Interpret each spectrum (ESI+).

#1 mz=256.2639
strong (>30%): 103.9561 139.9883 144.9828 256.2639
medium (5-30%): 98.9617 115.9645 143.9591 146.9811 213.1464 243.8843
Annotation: No confident match or formula.

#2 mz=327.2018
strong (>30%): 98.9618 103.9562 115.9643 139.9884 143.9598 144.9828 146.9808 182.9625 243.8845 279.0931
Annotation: Best ion formula, uncertain: C14H31O8+. This scan alone may not settle the call. Much of the strong signal is not assigned to this ion.

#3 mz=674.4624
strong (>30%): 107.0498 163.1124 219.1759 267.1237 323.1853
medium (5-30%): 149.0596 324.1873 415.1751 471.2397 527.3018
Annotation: Likely CC(C)(C)c1cc(CCC(=O)OCC(CO)(CO)COC(=O)CCc2cc(C(C)(C)C)c(O)c(C(C)(C)C)c2)cc(C(C)(C)C)c1O (C39H60O8, [M+NH4]+). (p = 0.75).
Assigned peaks: 107.0498: C7H7O+ hydroxybenzyl; 149.0596: C9H9O2+; 163.1124: C11H15O+; 219.1759: C15H23O+ (*Cc1cc(C(C)(C)C)c(O)c(C(C)(C)C)c1); 267.1237: C14H19O5+; 323.1853: C18H27O5+
Possible structures for C39H60O8 [M+NH4]+ (probability): CC(C)(C)c1cc(CCC(=O)OCC(CO)(CO)COC(=O)CCc2cc(C(C)(C)C)c(O)c(C(C)(C)C)c2)cc(C(C)(C)C)c1O (0.75); not listed (0.25)

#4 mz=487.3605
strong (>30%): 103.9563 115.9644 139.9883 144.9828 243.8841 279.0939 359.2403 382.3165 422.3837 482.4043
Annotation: Unknown.

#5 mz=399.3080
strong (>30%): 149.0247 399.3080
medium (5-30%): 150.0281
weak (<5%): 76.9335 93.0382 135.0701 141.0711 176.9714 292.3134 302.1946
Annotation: Fragments with one fitting formula: 141.0711 C11H9+.

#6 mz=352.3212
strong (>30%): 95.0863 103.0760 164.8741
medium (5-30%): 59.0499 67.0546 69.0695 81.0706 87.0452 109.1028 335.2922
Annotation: Ion C22H42NO2+, likely [M+NH4]+ of C22H38O2; structure open. (p = 0.77).
Assigned peaks: 59.0499: C3H7O+; 67.0546: C5H7+; 69.0695: C5H9+; 81.0706: C6H9+; 87.0452: C4H7O2+; 95.0863: C7H11+; 103.0760: C5H11O2+; 109.1028: C8H13+

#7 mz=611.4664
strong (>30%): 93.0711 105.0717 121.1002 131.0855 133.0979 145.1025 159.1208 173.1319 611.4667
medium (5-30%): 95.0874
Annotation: Fragments with one fitting formula: 145.1025 C11H13+, 93.0711 C7H9+.

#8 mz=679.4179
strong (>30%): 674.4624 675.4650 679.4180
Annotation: Ion formula C39H60NaO8+; adduct and structure open. This ion alone may not settle the call. Much of the strong signal is not assigned to this ion.

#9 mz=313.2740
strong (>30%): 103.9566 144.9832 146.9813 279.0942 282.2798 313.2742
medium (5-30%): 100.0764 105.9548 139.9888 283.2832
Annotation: Ion formula C19H37O3+; adduct and structure open. This scan alone may not settle the call. Much of the strong signal is not assigned to this ion.

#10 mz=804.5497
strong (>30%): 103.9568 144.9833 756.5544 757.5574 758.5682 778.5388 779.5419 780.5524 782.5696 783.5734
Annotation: Not annotated.

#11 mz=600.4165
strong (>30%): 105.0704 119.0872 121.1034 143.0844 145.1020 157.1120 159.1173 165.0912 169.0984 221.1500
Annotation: Fragments with one fitting formula: 159.1173 C12H15+, 145.1020 C11H13+, 119.0872 C9H11+, 105.0704 C8H9+.

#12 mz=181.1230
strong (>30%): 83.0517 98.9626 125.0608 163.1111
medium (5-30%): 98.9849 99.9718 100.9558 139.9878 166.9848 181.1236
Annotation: Ion C11H17O2+, likely [M+H]+ of C11H16O2; structure open. Much of the strong signal is not assigned to this ion.

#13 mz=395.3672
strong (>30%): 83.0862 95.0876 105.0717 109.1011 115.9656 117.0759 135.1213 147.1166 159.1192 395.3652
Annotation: Fragments with one fitting formula: 105.0717 C8H9+, 83.0862 C6H11+.

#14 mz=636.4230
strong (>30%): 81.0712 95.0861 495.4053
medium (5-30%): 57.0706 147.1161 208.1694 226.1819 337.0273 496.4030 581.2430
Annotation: A weak lead: PE 27:1;O, C32H62NO9P, [M+H]+. (p = 0.60).
Assigned peaks: 57.0706: C4H9+; 81.0712: C6H9+; 95.0861: C7H11+; 208.1694: C13H22NO+; 226.1819: C13H24NO2+; 495.4053: C30H55O5+ (C2H8NO4P lost); 496.4030: C29H54NO5+ (C3H9O4P lost)

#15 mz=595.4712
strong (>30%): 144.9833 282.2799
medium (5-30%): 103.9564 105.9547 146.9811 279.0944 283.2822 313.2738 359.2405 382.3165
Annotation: Best ion formula, uncertain: C39H63O4+. This scan alone may not settle the call. Much of the strong signal is not assigned to this ion.

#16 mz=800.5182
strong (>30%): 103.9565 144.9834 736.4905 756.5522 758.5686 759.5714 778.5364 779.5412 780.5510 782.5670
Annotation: Ion formula C44H76NNaO8P+; adduct and structure open. This scan alone may not settle the call. Much of the strong signal is not assigned to this ion.

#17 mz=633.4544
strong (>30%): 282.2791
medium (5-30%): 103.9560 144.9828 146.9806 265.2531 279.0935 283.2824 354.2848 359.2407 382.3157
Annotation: Best ion formula, uncertain: C32H66NaO10+. This ion alone may not settle the call. Much of the strong signal is not assigned to this ion.

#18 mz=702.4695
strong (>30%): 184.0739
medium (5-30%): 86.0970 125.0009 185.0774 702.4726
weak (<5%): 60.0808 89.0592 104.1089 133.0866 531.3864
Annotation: Best ion formula, uncertain: C37H69NO9P+.
Assigned peaks: 86.0970: C5H12N+; 125.0009: C2H6O4P+; 184.0739: C5H15NO4P+; 702.4726: C37H69NO9P+ precursor

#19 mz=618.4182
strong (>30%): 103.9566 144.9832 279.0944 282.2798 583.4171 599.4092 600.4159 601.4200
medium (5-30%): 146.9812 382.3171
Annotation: Best ion formula, uncertain: C32H61NO8P+. This ion alone may not settle the call.

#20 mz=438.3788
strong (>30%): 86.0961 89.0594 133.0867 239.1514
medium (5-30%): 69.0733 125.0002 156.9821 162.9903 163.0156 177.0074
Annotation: Fragments with one fitting formula: 89.0594 C4H9O2+, 86.0961 C5H12N+. Possible markers: 89.0594 (polyethylene glycol unit).

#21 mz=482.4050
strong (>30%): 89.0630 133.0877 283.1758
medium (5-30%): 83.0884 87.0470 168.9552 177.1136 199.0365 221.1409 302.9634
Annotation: Best ion formula, uncertain: C25H56NO7+. This spectrum alone may not be enough to confirm it. Much of the strong signal is not assigned to this ion.

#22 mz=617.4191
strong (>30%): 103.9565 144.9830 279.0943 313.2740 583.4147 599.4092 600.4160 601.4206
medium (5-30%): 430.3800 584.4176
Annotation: Losses from the precursor: H2O to 599.4092.

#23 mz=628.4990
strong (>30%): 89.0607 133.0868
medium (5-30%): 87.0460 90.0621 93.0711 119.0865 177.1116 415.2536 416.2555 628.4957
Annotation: Ion C32H70NO10+, likely [M+NH4]+ of C32H66O10; structure open. (p = 0.75).
Assigned peaks: 89.0607: C4H9O2+; 93.0711: C7H9+; 119.0865: C9H11+; 133.0868: C6H13O3+; 415.2536: C18H39O10+; 628.4957: C32H70NO10+ precursor
Possible structures for C32H66O10 [M+NH4]+ (probability): CCCCCCCCCCCCCCOCCOCCOCCOCCOCCOCCOCCOCCOCCO (0.28); CCCCCCCCCCCCC(C)OCCOCCOCCOCCOCCOCCOCCOCCOCCO (in silico) (0.04); not listed (0.68)

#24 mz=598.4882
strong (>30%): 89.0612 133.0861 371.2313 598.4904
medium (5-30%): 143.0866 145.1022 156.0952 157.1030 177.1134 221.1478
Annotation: Fragments with one fitting formula: 157.1030 C12H13+, 145.1022 C11H13+, 143.0866 C11H11+, 89.0612 C4H9O2+. Possible markers: 89.0612 (polyethylene glycol unit).

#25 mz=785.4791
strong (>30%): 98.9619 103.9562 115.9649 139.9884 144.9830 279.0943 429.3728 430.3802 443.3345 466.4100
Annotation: Unknown.

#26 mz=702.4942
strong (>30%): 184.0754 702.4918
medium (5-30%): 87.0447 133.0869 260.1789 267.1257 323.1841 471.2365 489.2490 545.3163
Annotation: Fragments with one fitting formula: 87.0447 C4H7O2+.

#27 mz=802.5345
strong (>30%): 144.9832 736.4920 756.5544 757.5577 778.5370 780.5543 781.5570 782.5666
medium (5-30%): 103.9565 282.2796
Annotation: Ion formula C44H78NNaO8P+; adduct and structure open. This scan alone may not settle the call.

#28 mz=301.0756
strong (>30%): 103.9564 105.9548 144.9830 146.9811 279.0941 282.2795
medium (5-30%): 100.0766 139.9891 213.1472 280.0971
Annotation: Not annotated.

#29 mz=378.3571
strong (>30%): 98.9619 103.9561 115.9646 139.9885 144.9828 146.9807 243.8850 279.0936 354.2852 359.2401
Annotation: Unassigned.

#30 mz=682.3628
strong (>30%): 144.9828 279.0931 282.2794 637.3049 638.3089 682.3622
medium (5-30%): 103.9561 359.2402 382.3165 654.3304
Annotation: Losses from the precursor: C2H7N to 637.3049.

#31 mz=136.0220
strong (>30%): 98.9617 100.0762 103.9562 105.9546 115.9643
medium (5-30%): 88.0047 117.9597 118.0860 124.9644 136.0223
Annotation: Best ion formula, uncertain: C7H6NS+. This scan alone may not settle the call. Much of the strong signal is not assigned to this ion.

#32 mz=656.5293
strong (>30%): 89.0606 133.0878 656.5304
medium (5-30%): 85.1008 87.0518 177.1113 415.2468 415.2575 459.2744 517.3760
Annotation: Best ion formula, uncertain: C34H74NO10+. (p = 0.65).
Assigned peaks: 85.1008: C6H13+; 415.2575: C18H39O10+; 656.5304: C34H74NO10+ precursor
Possible structures for C34H70O10 [M+NH4]+ (probability): CCCCCCCCCCCCCCCCOCCOCCOCCOCCOCCOCCOCCOCCOCCO (0.19); not listed (0.81)

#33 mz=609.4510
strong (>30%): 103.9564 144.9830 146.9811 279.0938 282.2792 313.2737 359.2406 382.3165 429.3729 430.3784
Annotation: Not annotated.

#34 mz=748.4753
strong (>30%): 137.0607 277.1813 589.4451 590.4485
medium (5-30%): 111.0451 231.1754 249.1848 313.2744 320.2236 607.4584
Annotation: Best ion formula, uncertain: C38H71NO11P+. (p = 0.52).
Assigned peaks: 111.0451: C6H7O2+; 137.0607: C8H9O2+; 231.1754: C16H23O+; 249.1848: C16H25O2+; 277.1813: C17H25O3+; 313.2744: C19H37O3+; 320.2236: C19H30NO3+; 589.4451: C36H62O4P+ (C2H9NO7 lost); 607.4584: C36H63O7+ (C2H8NO4P lost)
